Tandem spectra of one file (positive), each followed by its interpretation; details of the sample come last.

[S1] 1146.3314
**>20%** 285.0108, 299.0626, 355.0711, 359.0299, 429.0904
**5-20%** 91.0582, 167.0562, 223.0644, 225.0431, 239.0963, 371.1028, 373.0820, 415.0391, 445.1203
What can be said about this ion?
Likely siloxane background ion. (p = 0.95). RT 704 s. Collision energy 25.

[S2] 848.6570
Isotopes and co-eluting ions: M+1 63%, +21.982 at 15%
**>20%** 184.0741 [C5H15NO4P+]
**5-20%** 848.6570 [C50H91NO7P+ precursor]
**<5%** 86.0973 [C5H12N+]
What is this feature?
Likely formula C50H90NO7P ([M+H]+, ion C50H91NO7P+). Class: Glycerophospholipids. This scan alone may not settle the call. (p = 0.93). RT 705 s. Collision energy 25.

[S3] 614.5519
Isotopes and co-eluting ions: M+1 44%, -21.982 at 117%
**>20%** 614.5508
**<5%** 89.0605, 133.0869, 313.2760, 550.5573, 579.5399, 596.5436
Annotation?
The ion is C38H73NNaO3+. Another ion of the same compound would help confirm this. RT 706 s. Collision energy 25.

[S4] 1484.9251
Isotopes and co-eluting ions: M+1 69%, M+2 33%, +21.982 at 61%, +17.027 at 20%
**>20%** 186.0769 [C8H12NO4+], 204.0874 [C8H14NO5+], 264.2695, 632.6367
**5-20%** 126.0556 [C6H8NO2+], 138.0555 [C7H8NO2+], 144.0661 [C6H10NO3+], 168.0661 [C8H10NO3+], 290.0880, 366.1409, 614.6263, 794.6896
**<5%** 282.2799, 308.0988, 1159.8218 [C63H115O18+]
Which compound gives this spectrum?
[M+H]+ of C73H133N3O27; a weak lead is CCCCCCCCCCCCCC=CC(O)C(COC1OC(CO)C(OC2OC(CO)C(OC3OC(CO)C(O)C(O)C3NC(C)=O)C(OC3(C(=O)O)CC(O)C(NC(=O)CO)C(C(O)C(O)CO)O3)C2O)C(O)C1O)NC(=O)CCCCCCCCCCCCCCCCCCCCCCC or something close to it. Class: Sphingolipids. (p = 0.56). RT 708 s. Collision energy 25.
Ranked candidates for C73H133N3O27 [M+H]+: CCCCCCCCCCCCCC=CC(O)C(COC1OC(CO)C(OC2OC(CO)C(OC3OC(CO)C(O)C(O)C3NC(C)=O)C(OC3(C(=O)O)CC(O)C(NC(=O)CO)C(C(O)C(O)CO)O3)C2O)C(O)C1O)NC(=O)CCCCCCCCCCCCCCCCCCCCCCC, p=0.56; something else, p=0.44

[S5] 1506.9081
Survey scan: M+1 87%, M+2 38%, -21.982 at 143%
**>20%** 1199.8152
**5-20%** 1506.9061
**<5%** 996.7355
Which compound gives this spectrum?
[M+Na]+ of C73H133N3O27; a weak lead is CCCCCCCCCCCCCC=CC(O)C(COC1OC(CO)C(OC2OC(CO)C(OC3OC(CO)C(O)C(O)C3NC(C)=O)C(OC3(C(=O)O)CC(O)C(NC(=O)CO)C(C(O)C(O)CO)O3)C2O)C(O)C1O)NC(=O)CCCCCCCCCCCCCCCCCCCCCCC or something close to it. (p = 0.51). RT 710 s. Collision energy 25.
Ranked candidates for C73H133N3O27 [M+Na]+: CCCCCCCCCCCCCC=CC(O)C(COC1OC(CO)C(OC2OC(CO)C(OC3OC(CO)C(O)C(O)C3NC(C)=O)C(OC3(C(=O)O)CC(O)C(NC(=O)CO)C(C(O)C(O)CO)O3)C2O)C(O)C1O)NC(=O)CCCCCCCCCCCCCCCCCCCCCCC, p=0.21; something else, p=0.79

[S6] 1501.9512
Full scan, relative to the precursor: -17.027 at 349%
**>20%** 186.0770 [C8H12NO4+], 204.0876 [C8H14NO5+], 264.2697 [C18H34N+], 632.6367
**5-20%** 126.0555 [C6H8NO2+], 138.0559 [C7H8NO2+], 144.0663 [C6H10NO3+], 168.0668 [C8H10NO3+], 290.0882 [C9H14N4O7+•], 366.1412, 614.6254, 794.6931, 1159.8141
**<5%** 282.2805 [C18H36NO+], 308.0995 [C11H18NO9+]
Identity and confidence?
Ion formula probably C73H137N4O27+. Another ion of the same compound would help confirm this. (p = 0.80). RT 710 s. Collision energy 25.

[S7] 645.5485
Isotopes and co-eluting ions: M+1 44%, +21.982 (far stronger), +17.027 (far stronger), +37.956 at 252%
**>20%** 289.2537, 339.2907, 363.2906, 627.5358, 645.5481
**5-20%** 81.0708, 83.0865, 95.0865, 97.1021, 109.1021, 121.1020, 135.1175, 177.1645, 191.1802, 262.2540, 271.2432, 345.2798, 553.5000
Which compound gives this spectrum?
The ion is C41H73O5+. RT 712 s. Collision energy 25.

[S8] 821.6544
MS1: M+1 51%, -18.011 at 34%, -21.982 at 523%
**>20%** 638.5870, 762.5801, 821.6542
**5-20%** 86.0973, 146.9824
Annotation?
The ion is C46H91N2NaO6P+. RT 712 s. Collision energy 25.

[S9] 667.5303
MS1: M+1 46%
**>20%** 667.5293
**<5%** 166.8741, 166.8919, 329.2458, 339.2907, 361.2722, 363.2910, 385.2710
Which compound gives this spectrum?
The ion is C41H72NaO5+. Another ion of the same compound would help confirm this. RT 712 s. Collision energy 25.

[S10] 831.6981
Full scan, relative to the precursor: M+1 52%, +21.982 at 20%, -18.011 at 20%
**>20%** 184.0741 [C5H15NO4P+]
**<5%** 86.0973 [C5H12N+]
Annotation?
Ion formula probably C47H96N2O7P+. Another ion of the same compound would help confirm this. (p = 0.74). RT 712 s. Collision energy 25.

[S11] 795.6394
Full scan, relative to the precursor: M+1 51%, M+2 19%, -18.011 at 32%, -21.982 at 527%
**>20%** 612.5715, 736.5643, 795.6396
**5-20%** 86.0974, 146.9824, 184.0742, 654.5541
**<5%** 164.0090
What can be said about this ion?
The ion is C44H89N2NaO6P+. RT 713 s. Collision energy 25.

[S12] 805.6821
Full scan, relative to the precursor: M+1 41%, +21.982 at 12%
**>20%** 184.0741 [C5H15NO4P+]
**5-20%** 385.2753, 386.2784
**<5%** 86.0974 [C5H12N+]
Identity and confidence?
Ion formula probably C45H94N2O7P+. (p = 0.74). RT 713 s. Collision energy 25.

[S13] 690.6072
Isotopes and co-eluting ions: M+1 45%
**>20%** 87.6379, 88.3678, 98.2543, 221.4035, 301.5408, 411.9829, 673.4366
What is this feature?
Ion formula probably C43H80NO5+. This scan alone may not settle the call. Much of the strong signal is not assigned to this ion. RT 714 s. Collision energy 25.

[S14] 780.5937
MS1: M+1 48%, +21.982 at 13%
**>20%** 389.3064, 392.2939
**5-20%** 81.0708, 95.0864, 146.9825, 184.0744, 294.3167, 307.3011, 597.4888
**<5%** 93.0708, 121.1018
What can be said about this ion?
The ion is C45H83NO7P+. RT 714 s. Collision energy 25.

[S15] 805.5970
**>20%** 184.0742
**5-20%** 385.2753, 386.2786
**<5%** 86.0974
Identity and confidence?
The ion is C47H83NO7P+. Class: Glycerophospholipids. What was isolated is the M+1 isotope of that ion. (p = 0.98) The spectrum may be mixed. RT 715 s. Collision energy 25.

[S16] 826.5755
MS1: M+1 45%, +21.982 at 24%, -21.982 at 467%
**>20%** 120.9669, 146.9825, 164.0091, 184.0743, 487.2244 [C22H41KO7P+], 685.5562, 783.5335 [C42H81KO8P+ loss of C2H5N], 826.5742 [C44H86KNO8P+ precursor]
**5-20%** 86.0973 [C5H12N+], 145.9990, 335.1666, 335.3326 [C23H43O+], 552.5097, 642.5554, 643.5608, 663.5695, 703.5695, 767.5562
Identity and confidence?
Ion formula probably C44H86KNO8P+. Another ion of the same compound would help confirm this. (p = 0.70). RT 716 s. Collision energy 25.

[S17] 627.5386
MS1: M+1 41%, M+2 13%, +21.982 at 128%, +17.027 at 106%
**>20%** 311.2379, 627.5374 [C41H71O4+ precursor]
**5-20%** 81.0708 [C6H9+], 83.0865 [C6H11+], 85.1021 [C6H13+], 93.0707 [C7H9+], 95.0864 [C7H11+], 97.1022 [C7H13+], 109.1020 [C8H13+], 119.0862 [C9H11+], 121.1019, 133.1017 [C10H13+], 135.1175 [C10H15+], 269.2268, 289.2534, 293.2274, 339.2903, 341.3062
Identity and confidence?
Ion formula probably C41H71O4+. Class: Glycerolipids. (p = 0.86). RT 716 s. Collision energy 25.

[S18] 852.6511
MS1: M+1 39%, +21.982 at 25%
**>20%** 184.0742 [C5H15NO4P+], 579.5370
**5-20%** 86.0973 [C5H12N+], 551.5055, 852.6528 [C49H91NO8P+ precursor]
Which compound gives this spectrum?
Ion formula probably C49H91NO8P+. (p = 0.83). RT 717 s. Collision energy 25.

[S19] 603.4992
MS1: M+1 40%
**>20%** 603.4985 [C36H68NaO5+ precursor]
**<5%** 81.0705 [C6H9+], 95.0863 [C7H11+], 150.8676, 150.8821, 313.2752 [C19H37O3+], 325.2748 [C18H38NaO3+], 335.2595, 339.2914 [C21H39O3+], 347.2567, 361.2721, 585.5930
Identity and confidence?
The ion is C36H68NaO5+. Class: Glycerolipids. Another ion of the same compound would help confirm this. (p = 0.94). RT 717 s. Collision energy 25.

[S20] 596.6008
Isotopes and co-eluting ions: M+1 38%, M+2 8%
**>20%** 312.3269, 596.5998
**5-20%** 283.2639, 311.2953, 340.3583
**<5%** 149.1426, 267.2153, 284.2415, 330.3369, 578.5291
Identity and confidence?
Ion formula probably C38H78NO3+. The call may need more than this one scan. RT 718 s. Collision energy 25.

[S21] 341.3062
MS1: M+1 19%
**>20%** 95.0864 [C7H11+], 299.2587, 341.3063 [C21H41O3+ precursor]
**5-20%** 81.0708 [C6H9+], 83.0863 [C6H11+], 85.1021 [C6H13+], 97.1020 [C7H13+], 109.1021 [C8H13+], 111.1176 [C8H15+], 123.1175 [C9H15+], 137.1331 [C10H17+], 141.1276 [C9H17O+], 149.1336 [C11H17+], 155.1435 [C10H19O+], 245.2267, 253.2531, 263.2377, 281.2494 [C18H33O2+ loss of C3H8O]
Best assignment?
The ion is C21H41O3+. May be an in-source fragment. (p = 0.99). RT 722 s. Collision energy 25.

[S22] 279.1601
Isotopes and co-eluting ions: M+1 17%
**>20%** 149.0239 [C8H5O3+]
**5-20%** 81.0708 [C6H9+], 95.0864 [C7H11+]
Best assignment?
Likely formula C16H22O4 ([M+H]+, ion C16H23O4+). Class: Benzene and substituted derivatives. (p = 0.96). RT 723 s. Collision energy 25.
Ranked candidates for C16H22O4 [M+H]+: Dibutyl phthalate, CCCCOC(=O)c1ccccc1C(=O)OCCCC, p=0.30; Diisobutyl phthalate, CC(C)COC(=O)c1ccccc1C(=O)OCC(C)C, p=0.07; MEHP, CCCCC(CC)COC(=O)c1ccccc1C(=O)O, p=0.05; something else, p=0.58

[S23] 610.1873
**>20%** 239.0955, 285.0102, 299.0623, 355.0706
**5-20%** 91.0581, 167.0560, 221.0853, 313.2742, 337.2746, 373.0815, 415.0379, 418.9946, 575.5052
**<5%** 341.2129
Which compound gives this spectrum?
Likely siloxane background ion. (p = 0.95) The spectrum may be mixed. RT 724 s. Collision energy 25.

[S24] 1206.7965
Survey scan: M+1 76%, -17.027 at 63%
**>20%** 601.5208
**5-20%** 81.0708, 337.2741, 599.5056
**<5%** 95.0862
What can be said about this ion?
Ion formula probably C63H118NO16P2+. Another ion of the same compound would help confirm this. Much of the strong signal is not assigned to this ion. RT 724 s. Collision energy 25.

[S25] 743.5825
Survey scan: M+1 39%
**>20%** 743.5819 [C44H80NaO7+ precursor]
**5-20%** 195.1002 [C9H16NaO3+], 487.3418 [C28H48NaO5+]
**<5%** 81.0708 [C6H9+], 83.0866 [C6H11+], 95.0863 [C7H11+], 109.1019 [C8H13+], 185.8864, 185.9060, 461.3267 [C26H46NaO5+], 465.3602, 467.3741 [C26H52NaO5+], 489.3553, 515.3745 [C30H52NaO5+], 549.4896 [C33H66NaO4+], 571.4725 [C35H64NaO4+], 602.5250
What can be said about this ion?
Ion formula probably C44H80NaO7+. RT 725 s. Collision energy 25.

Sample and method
Acquired on: Thermo Q Exactive Plus Orbitrap
Method: positive mode, reversed phase C18
Run type: pooled QC
Sample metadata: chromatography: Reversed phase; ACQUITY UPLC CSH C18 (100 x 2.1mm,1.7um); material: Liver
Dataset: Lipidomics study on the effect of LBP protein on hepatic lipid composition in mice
